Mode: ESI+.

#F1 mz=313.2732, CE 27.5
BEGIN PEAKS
55.0551 9.80 (C4H7+)
57.0343 20.80 (C3H5O+)
57.0707 72.02 (C4H9+)
67.0550 14.40 (C5H7+)
69.0707 11.30 (C5H9+)
71.0863 43.99 (C5H11+)
79.0546 2.40
81.0705 18.51 (C6H9+)
83.0861 15.10 (C6H11+)
85.1018 25.29 (C6H13+)
89.0603 4.00
93.0704 3.70 (C7H9+)
95.0860 27.81 (C7H11+)
97.1016 7.80 (C7H13+)
103.0757 2.40
105.0699 4.50 (C8H9+)
107.0859 3.90 (C8H11+)
109.1014 13.31 (C8H13+)
119.0859 3.00 (C9H11+)
121.1011 2.60
123.1172 6.50 (C9H15+)
131.0857 2.70
145.1016 2.50
159.1169 2.40
161.1327 3.90 (C12H17+)
239.2368 5.20 (C16H31O+ (C3H6O2 lost))
257.2473 7.00 (C16H33O2+ (C3H4O lost))
313.2736 100.00 (C19H37O3+ precursor)
END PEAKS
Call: Likely the lipid MG 16:0 (C19H38O4, [M+H-H2O]+).

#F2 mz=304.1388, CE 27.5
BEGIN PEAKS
56.9654 1.30
57.0342 1.40
69.0342 3.10
70.0657 1.70
79.0550 4.90 (C6H7+)
81.0342 1.30
81.0578 4.10
81.0704 4.00 (C6H9+)
82.0657 1.70
85.0290 6.70 (C4H5O2+)
96.0447 1.40
96.0812 7.50 (C6H10N+)
97.0289 3.10
98.0604 1.90
98.9758 2.00
109.0285 1.30
110.0602 1.50
124.0758 100.00 (C7H10NO+)
127.0393 2.90
142.0862 16.00 (C7H12NO2+)
151.0386 1.70
184.0756 3.10
185.0921 1.50
186.0910 1.30
212.0711 1.50
215.0812 2.60
230.0807 2.40
276.0869 4.10
END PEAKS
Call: Ion C13H22NO7+, likely [M+H]+ of C13H21NO7; structure open.

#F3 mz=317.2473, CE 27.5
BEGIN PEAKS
67.0550 5.20 (C5H7+)
79.0549 10.40 (C6H7+)
81.0705 14.75 (C6H9+)
83.0498 6.47 (C5H7O+)
91.0546 5.30 (C7H7+)
93.0704 9.87 (C7H9+)
95.0860 12.51 (C7H11+)
97.0652 100.00 (C6H9O+)
105.0702 8.27 (C8H9+)
107.0859 8.49 (C8H11+)
109.0651 90.78 (C7H9O+)
109.1014 6.47 (C8H13+)
119.0857 8.27 (C9H11+)
121.1014 7.42 (C9H13+)
123.0443 7.00 (C7H7O2+)
123.0806 9.12 (C8H11O+)
133.1010 5.30 (C10H13+)
137.0232 6.15
147.1165 4.35 (C11H15+)
159.1168 4.35 (C12H15+)
167.0338 9.33
243.0649 7.74
271.0592 4.98
274.0472 7.74
281.2257 8.59 (C21H29+ (2 H2O lost))
299.2361 11.88
302.0417 5.09
317.2469 61.83 (C21H33O2+ precursor)
END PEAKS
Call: Tentatively 20-hydroxypregn-4-en-3-one, CC(O)C1CCC2C3CCC4=CC(=O)CCC4(C)C3CCC12C (C21H32O2, [M+H]+).
Ranked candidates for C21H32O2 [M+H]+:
20-hydroxypregn-4-en-3-one, CC(O)C1CCC2C3CCC4=CC(=O)CCC4(C)C3CCC12C: 55%
Calusterone, CC1CC2=CC(=O)CCC2(C)C2CCC3(C)C(CCC3(C)O)C12: 7%
CC1CC2=CC(=O)CCC2(C)C2CCC3(C)C(O)CCC3C12C: 4%
other: 34%

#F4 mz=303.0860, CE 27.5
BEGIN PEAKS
97.0289 6.59 (C5H5O2+)
121.0285 20.91 (C7H5O2+)
145.0281 6.36 (C9H5O2+)
147.0439 12.27 (C9H7O2+)
153.0181 6.59 (C7H5O4+)
161.0598 17.27 (C10H9O2+)
173.0235 11.14
173.0598 9.77 (C11H9O2+)
175.0390 14.55 (C10H7O3+)
189.0545 100.00 (C11H9O3+)
197.0596 11.14 (C13H9O2+)
201.0182 28.19
201.0541 9.77 (C12H9O3+)
213.0545 47.72 (C13H9O3+ (C3H6O3 lost))
215.0702 7.73 (C13H11O3+ (C3H4O3 lost))
225.0545 14.32 (C14H9O3+ (C2H6O3 lost))
229.0133 21.37
239.0701 9.09 (C15H11O3+ (CH2O2 + H2O lost))
243.0649 12.27 (C14H11O4+ (C2H4O2 lost))
247.0237 17.51 (C12H7O6+ (C4H8 lost))
255.0650 6.14 (C15H11O4+ (CH4O2 lost))
257.0079 46.84
259.0231 7.05 (C13H7O6+ (C3H8 lost))
267.0651 13.41 (C16H11O4+ (2 H2O lost))
275.0184 36.15
285.0029 32.96
285.0743 7.73
303.0860 22.04 (C16H15O6+ precursor)
END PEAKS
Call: Tentatively Nanaomycin A, CC1OC(CC(=O)O)CC2=C1C(=O)c1c(O)cccc1C2=O (C16H14O6, [M+H]+).
Ranked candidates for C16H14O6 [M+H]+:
Nanaomycin A, CC1OC(CC(=O)O)CC2=C1C(=O)c1c(O)cccc1C2=O: 69%
CC1OC2CC(=O)OC2C2C(=O)c3cccc(O)c3C(=O)C12: 7%
O=C1C=CC23CC(O)(COC2=C1O)Cc1cc(O)c(O)cc13: 3%
other: 21%

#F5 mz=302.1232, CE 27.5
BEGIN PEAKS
67.0550 36.40 (C5H7+)
69.0343 14.20 (C4H5O+)
69.0705 6.30 (C5H9+)
70.0658 11.40 (C4H8N+)
81.0341 4.90 (C5H5O+)
85.0290 39.50 (C4H5O2+)
95.0497 54.88 (C6H7O+)
97.0289 39.21 (C5H5O2+)
103.0396 3.90
109.0286 7.30 (C6H5O2+)
112.0760 37.79 (C6H10NO+)
124.0754 6.10 (C7H10NO+)
127.0390 8.20 (C6H7O3+)
139.0389 3.70
140.0706 100.00 (C7H10NO2+)
154.0861 6.30 (C8H12NO2+)
178.0864 3.80
182.0812 60.99 (C9H12NO3+)
201.0180 3.20
206.0813 16.00 (C11H12NO3+ (C2H8O4 lost))
208.0967 5.80 (C11H14NO3+ (C2H6O4 lost))
248.0913 11.70 (C13H14NO4+ (3 H2O lost))
257.0082 3.90
267.1133 3.20
275.0175 4.40
285.0023 3.50
285.1224 3.80
302.1215 9.00 (C13H20NO7+ precursor)
END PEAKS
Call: Ion C13H20NO7+, likely [M+H]+ of C13H19NO7; structure open.
Ranked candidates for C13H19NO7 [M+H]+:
CCC1=C(C)C(=O)N(C2OC(CO)C(O)C(O)C2O)C1=O: 39%
other: 61%

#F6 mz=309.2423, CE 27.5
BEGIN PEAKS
55.0550 19.90 (C4H7+)
67.0550 52.69 (C5H7+)
69.0707 17.80 (C5H9+)
71.0863 66.02 (C5H11+)
79.0549 53.08 (C6H7+)
81.0342 11.90 (C5H5O+)
81.0705 65.28 (C6H9+)
83.0497 13.90 (C5H7O+)
91.0548 31.49 (C7H7+)
93.0704 70.41 (C7H9+)
95.0496 15.80 (C6H7O+)
95.0861 41.50 (C7H11+)
97.0651 11.20 (C6H9O+)
99.0809 47.19 (C6H11O+)
105.0702 23.50 (C8H9+)
107.0494 10.40 (C7H7O+)
107.0858 39.99 (C8H11+)
109.1015 17.00 (C8H13+)
119.0861 21.20 (C9H11+)
121.1014 35.11 (C9H13+)
133.1014 11.50 (C10H13+)
135.1169 41.50 (C10H15+)
149.1324 13.90 (C11H17+)
151.1117 21.90 (C10H15O+)
161.1324 9.70 (C12H17+)
163.1115 9.70 (C11H15O+)
179.1430 100.00 (C12H19O+)
277.2162 53.52 (C18H29O2+ (CH4O lost))
END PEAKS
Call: A weak lead: FA 18:3;O methyl ester, C19H32O3, [M+H]+.

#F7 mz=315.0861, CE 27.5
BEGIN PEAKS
67.0542 1.40
91.0538 2.80
93.0695 1.50
95.0488 1.80
95.0851 1.40
103.0537 1.70
105.0339 10.50 (C7H5O+)
105.0703 5.50 (C8H9+)
107.0850 1.50
115.0544 2.80
131.0492 4.10 (C9H7O+)
139.0025 4.70
153.0183 5.70 (C7H5O4+)
157.0641 1.60
157.1006 1.40
159.0433 1.40
181.0497 4.40 (C9H9O4+)
187.0390 2.50
201.0554 2.00
255.1022 1.60
257.0443 45.29 (C14H9O5+ (C3H6O lost))
269.0807 9.30 (C16H13O4+ (CH2O2 lost))
283.0957 2.00
285.0392 88.62 (C15H9O6+ (C2H6 lost))
286.0429 1.70
297.0752 4.30 (C17H13O5+ (H2O lost))
300.0627 38.70 (C16H12O6+•)
315.0862 100.00 (C17H15O6+ precursor)
END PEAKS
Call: [M+H]+ of C17H14O6; a weak lead is Flavone + 2O + 2MeO, COc1c(-c2ccccc2)oc2c(OC)c(O)cc(O)c2c1=O or something close to it.
Ranked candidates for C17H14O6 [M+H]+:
Flavone + 2O + 2MeO, COc1c(-c2ccccc2)oc2c(OC)c(O)cc(O)c2c1=O: 22%
other: 78%

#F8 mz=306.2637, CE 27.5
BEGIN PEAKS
57.0707 6.30 (C4H9+)
58.0660 2.50 (C3H8N+)
70.0659 24.69 (C4H8N+)
71.0863 4.00 (C5H11+)
72.0815 3.50 (C4H10N+)
81.0340 1.00
81.0704 0.50
84.0814 2.70 (C5H10N+)
86.0970 3.10 (C5H12N+)
88.0763 12.10 (C4H10NO+)
89.0600 0.90
95.0861 0.80
102.0918 6.00 (C5H12NO+)
109.0287 0.50
114.0917 0.80
132.1019 8.70 (C6H14NO2+)
145.0646 0.70
146.1175 8.40 (C7H16NO2+)
156.1750 3.20 (C10H22N+)
163.0391 0.90
182.1901 1.30
200.2009 25.10 (C12H26NO+)
201.2045 0.70
244.2272 41.41 (C14H30NO2+ (C2H6O2 lost))
245.2311 1.20
288.2534 1.80 (C16H34NO3+ (H2O lost))
306.2638 100.00 (C16H36NO4+ precursor)
END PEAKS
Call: Tentatively 2-[2-[2-(2-hydroxyethoxy)ethyl-octylamino]ethoxy]ethanol, CCCCCCCCN(CCOCCO)CCOCCO (C16H35NO4, [M+H]+).
Ranked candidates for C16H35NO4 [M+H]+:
2-[2-[2-(2-hydroxyethoxy)ethyl-octylamino]ethoxy]ethanol, CCCCCCCCN(CCOCCO)CCOCCO: 59%
other: 41%

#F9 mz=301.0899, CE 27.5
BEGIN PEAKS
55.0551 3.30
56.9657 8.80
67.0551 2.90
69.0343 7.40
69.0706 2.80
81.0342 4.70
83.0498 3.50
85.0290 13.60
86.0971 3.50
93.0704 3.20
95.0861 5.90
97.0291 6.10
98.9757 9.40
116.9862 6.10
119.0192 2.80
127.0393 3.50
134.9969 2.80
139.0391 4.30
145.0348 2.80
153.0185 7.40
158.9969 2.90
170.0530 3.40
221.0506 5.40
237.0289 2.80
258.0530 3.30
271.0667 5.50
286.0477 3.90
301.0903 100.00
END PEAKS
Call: Fragments with one fitting formula: 139.0391 C7H7O3+, 127.0393 C6H7O3+, 95.0861 C7H11+, 93.0704 C7H9+. No confident formula. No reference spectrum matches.

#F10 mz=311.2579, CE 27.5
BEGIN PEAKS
55.0186 2.10
55.0551 56.10 (C4H7+)
57.0344 23.50 (C3H5O+)
57.0708 26.10 (C4H9+)
67.0550 10.60 (C5H7+)
69.0707 62.89 (C5H9+)
71.0863 14.40 (C5H11+)
79.0549 8.40 (C6H7+)
81.0705 13.60 (C6H9+)
83.0497 2.00
83.0862 53.81 (C6H11+)
85.1019 6.10 (C6H13+)
93.0706 7.20 (C7H9+)
95.0861 9.40 (C7H11+)
97.0653 6.00 (C6H9O+)
97.1017 37.21 (C7H13+)
107.0857 5.60 (C8H11+)
109.1017 3.30 (C8H13+)
111.0807 2.90 (C7H11O+)
111.1172 10.90 (C8H15+)
121.1014 9.40 (C9H13+)
123.1170 2.30
125.0963 2.10
135.1170 7.00 (C10H15+)
139.1116 2.10
149.1324 3.70 (C11H17+)
237.1123 2.40
311.2581 100.00 (C19H35O3+ precursor)
END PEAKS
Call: A weak lead: MG 16:1, C19H36O4, [M+H-H2O]+.

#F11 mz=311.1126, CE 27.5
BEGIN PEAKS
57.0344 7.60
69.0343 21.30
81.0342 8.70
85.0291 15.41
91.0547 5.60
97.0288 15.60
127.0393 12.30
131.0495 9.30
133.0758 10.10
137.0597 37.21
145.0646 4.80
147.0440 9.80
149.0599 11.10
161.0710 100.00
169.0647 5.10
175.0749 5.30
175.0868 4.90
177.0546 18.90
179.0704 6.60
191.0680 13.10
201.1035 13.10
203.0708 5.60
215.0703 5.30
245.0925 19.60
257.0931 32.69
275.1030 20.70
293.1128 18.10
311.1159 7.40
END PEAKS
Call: Neutral losses: C6H10O5 to 149.0599. Fragments with one fitting formula: 137.0597 C8H9O2+, 133.0758 C8H9N2+, 127.0393 C6H7O3+, 97.0288 C5H5O2+, 91.0547 C7H7+. No confident formula. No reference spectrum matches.

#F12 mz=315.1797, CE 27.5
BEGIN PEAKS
67.0549 6.10 (C5H7+)
69.0343 12.00 (C4H5O+)
69.9464 13.40
79.0548 6.10 (C6H7+)
81.0340 11.10 (C5H5O+)
81.0704 8.10 (C6H9+)
85.0291 32.01 (C4H5O2+)
91.0549 12.50 (C7H7+)
93.0704 85.50 (C7H9+)
95.0496 7.30 (C6H7O+)
95.0864 12.81 (C7H11+)
97.0288 8.60 (C5H5O2+)
105.0703 22.71 (C8H9+)
107.0859 13.79 (C8H11+)
109.0287 9.20 (C6H5O2+)
119.0856 13.50 (C9H11+)
127.0389 9.50 (C6H7O3+)
131.0854 13.90 (C10H11+)
133.1015 6.40 (C10H13+)
135.1166 9.00 (C10H15+)
143.0339 6.70 (C6H7O4+)
143.0855 15.00 (C11H11+)
145.1011 7.30 (C11H13+)
153.0183 100.00 (C7H5O4+)
157.1010 7.20 (C12H13+)
161.0961 6.60 (C11H13O+)
195.0285 9.20
221.1167 11.70 (C13H17O3+ (C3H10O3 lost))
END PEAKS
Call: Ion C16H27O6+, likely [M+H]+ of C16H26O6; structure open.
Ranked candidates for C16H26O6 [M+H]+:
Carveol glucoside, C=C(C)C1CC=C(C)C(OC2OC(CO)C(O)C(O)C2O)C1: 8%
Perilloside A, C=C(C)C1CC=C(COC2OC(CO)C(O)C(O)C2O)CC1: 6%
other: 86%

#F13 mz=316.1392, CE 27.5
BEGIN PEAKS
56.9657 7.00
57.0344 3.10
61.0292 4.00 (C2H5O2+)
67.0549 2.80
69.0343 8.90 (C4H5O+)
73.0291 3.60
81.0341 3.00
85.0290 17.90 (C4H5O2+)
87.0447 3.00
97.0289 9.20 (C5H5O2+)
98.9759 7.60
99.0444 2.60
108.0811 9.40 (C7H10N+)
109.0288 2.60
116.9861 2.90
119.0190 3.30
127.0394 4.20 (C6H7O3+)
131.0022 2.70
136.0758 100.00 (C8H10NO+)
154.0863 52.39 (C8H12NO2+)
177.0416 3.80
178.0492 5.00
219.0178 3.50
221.0504 2.80
235.0652 2.70
237.0283 4.70
259.0660 3.30
316.1395 50.98 (C14H22NO7+ precursor)
END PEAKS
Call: Ion C14H22NO7+, likely [M+H]+ of C14H21NO7; structure open.

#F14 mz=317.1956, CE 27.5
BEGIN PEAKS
67.0549 2.40
69.0344 4.70 (C4H5O+)
79.0548 4.80 (C6H7+)
81.0705 100.00 (C6H9+)
85.0290 32.01 (C4H5O2+)
93.0703 4.80 (C7H9+)
95.0860 9.20 (C7H11+)
97.0287 4.40 (C5H5O2+)
105.0702 2.20
107.0860 2.00
109.0288 3.90
123.0443 3.20
127.0392 5.90 (C6H7O3+)
131.0857 2.60
137.0238 3.40
137.1325 38.70 (C10H17+)
143.0856 1.90
145.0493 7.30 (C6H9O4+)
163.0604 6.90 (C6H11O5+)
167.0341 5.70 (C8H7O4+)
215.0705 2.00
243.0645 4.40
263.1635 2.70
271.0608 2.50
274.0480 4.80
281.1744 2.50
302.0427 2.70
317.1927 3.70 (C16H29O6+ precursor)
END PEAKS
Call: Ion C16H29O6+, likely [M+H]+ of C16H28O6; structure open.

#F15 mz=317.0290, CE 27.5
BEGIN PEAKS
81.0693 1.00
153.0169 1.00
162.0316 1.30
165.0186 1.00
173.0228 1.20
187.0390 1.60
190.0262 4.00
201.0183 2.60
202.0255 1.20
215.0340 2.90 (C12H7O4+)
217.0493 1.40
218.0213 4.20
225.0183 1.50
228.0048 1.40
229.0139 1.40
243.0291 5.10 (C13H7O5+ (C2H2O3 lost))
246.0159 11.00
257.0081 8.90
258.0143 1.00
271.0237 3.80
273.0393 1.50
285.0030 3.70
286.0111 1.60
289.0340 1.80
299.0188 3.30
302.0057 59.18
303.0093 1.80
317.0294 100.00 (C15H9O8+ precursor)
END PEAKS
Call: [M+H]+ of C15H8O8; a weak lead is COc1cc2c(=O)oc3c(O)c(O)cc4c(=O)oc(c1O)c2c34 or something close to it.

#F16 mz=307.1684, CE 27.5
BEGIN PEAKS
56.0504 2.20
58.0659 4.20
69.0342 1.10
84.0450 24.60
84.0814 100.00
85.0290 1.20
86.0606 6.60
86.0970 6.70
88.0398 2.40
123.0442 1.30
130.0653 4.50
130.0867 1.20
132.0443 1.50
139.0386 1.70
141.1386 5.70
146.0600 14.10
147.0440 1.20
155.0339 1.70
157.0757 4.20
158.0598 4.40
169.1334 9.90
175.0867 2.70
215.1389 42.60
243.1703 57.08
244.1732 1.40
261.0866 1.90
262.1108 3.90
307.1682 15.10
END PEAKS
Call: Fragments with one fitting formula: 169.1334 C9H17N2O+, 141.1386 C8H17N2+. No confident formula. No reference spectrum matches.

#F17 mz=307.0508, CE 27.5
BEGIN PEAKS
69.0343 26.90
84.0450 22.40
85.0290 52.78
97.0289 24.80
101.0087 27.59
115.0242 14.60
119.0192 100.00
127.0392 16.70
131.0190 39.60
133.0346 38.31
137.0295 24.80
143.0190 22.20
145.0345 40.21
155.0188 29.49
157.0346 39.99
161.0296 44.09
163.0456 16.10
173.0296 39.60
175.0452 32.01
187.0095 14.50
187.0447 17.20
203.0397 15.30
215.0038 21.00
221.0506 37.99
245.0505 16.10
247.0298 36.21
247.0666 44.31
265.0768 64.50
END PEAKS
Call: Neutral losses: C2H4O2 to 247.0298, C3H2O3 to 221.0506, C6H8O6 to 131.0190. Fragments with one fitting formula: 97.0289 C5H5O2+, 84.0450 C4H6NO+. No confident formula. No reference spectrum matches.

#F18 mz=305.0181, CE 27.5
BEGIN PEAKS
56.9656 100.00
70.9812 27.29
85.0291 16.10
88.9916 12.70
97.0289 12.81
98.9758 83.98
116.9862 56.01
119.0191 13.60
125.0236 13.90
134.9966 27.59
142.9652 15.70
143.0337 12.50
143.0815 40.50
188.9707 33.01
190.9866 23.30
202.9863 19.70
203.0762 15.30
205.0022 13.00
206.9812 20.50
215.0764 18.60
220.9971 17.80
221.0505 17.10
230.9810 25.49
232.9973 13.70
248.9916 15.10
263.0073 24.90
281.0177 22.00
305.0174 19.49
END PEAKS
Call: Reads as calcium adduct ion (CaC9H13O9+).

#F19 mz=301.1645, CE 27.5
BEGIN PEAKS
67.0551 54.55 (C5H7+)
69.0343 45.15 (C4H5O+)
69.0707 67.95 (C5H9+)
79.0549 42.85 (C6H7+)
81.0706 86.00 (C6H9+)
91.0547 55.49 (C7H7+)
93.0704 75.06 (C7H9+)
95.0860 74.42 (C7H11+)
97.0289 36.36 (C5H5O2+)
105.0703 87.81 (C8H9+)
107.0859 63.66 (C8H11+)
109.0653 29.12 (C7H9O+)
109.1015 100.00 (C8H13+)
119.0857 87.51 (C9H11+)
121.1015 65.35 (C9H13+)
123.1171 37.45 (C9H15+)
131.0855 45.60 (C10H11+)
133.1013 54.25 (C10H13+)
135.1170 32.36 (C10H15+)
145.1012 64.41 (C11H13+)
147.1167 35.91 (C11H15+)
159.1167 48.08 (C12H15+)
161.0960 31.75 (C11H13O+)
171.1171 31.75 (C13H15+)
173.1327 36.68 (C13H17+)
258.0517 38.22
283.2043 30.81
286.0475 38.83
END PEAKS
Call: Ion formula probably C15H25O6+. This spectrum alone may not be enough to confirm it.
Ranked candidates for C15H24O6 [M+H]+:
bis(oxiran-2-ylmethyl) nonanedioate, O=C(CCCCCCCC(=O)OCC1CO1)OCC1CO1: 31%
2-[[2,3-bis(oxiran-2-ylmethoxy)cyclohexyl]oxymethyl]oxirane, C1CC(OCC2CO2)C(OCC2CO2)C(OCC2CO2)C1: 3%
other: 66%

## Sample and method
Organism listed for the study: Carya illinoinensis
MS platform: Q Exactive
Title: Reference metabolome of Carya illinoinensis, several tissues, redundant spectra removed
